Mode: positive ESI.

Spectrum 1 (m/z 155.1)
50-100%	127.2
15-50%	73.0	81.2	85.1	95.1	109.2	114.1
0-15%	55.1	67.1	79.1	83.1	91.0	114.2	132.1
Best ion formula, uncertain: C10H19O+. This spectrum alone may not be enough to confirm it. Observed at 2.7 min.

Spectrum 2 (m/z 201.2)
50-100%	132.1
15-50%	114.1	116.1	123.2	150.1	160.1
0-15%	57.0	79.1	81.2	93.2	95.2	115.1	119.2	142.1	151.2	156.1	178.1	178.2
Best ion formula, uncertain: C11H25N2O+. This spectrum alone may not be enough to confirm it. Observed at 1.6 min.

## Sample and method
Listed for the study as a whole: Synechococcus, environmental samples
Mass spectrometer: Orbitrap ID-X
Preparation in this study: Solid-phase extraction (PPL) of marine DOM and algal extracts; LC-MS/MS on Orbitrap ID-X, positive mode, data-dependent MS2.
Sample metadata: method: Orbitrap ID-X, positive mode, MS2; extract: PPL solid-phase extraction
Title: DOM Interlab-LCMS 2021 - lab13
MassIVE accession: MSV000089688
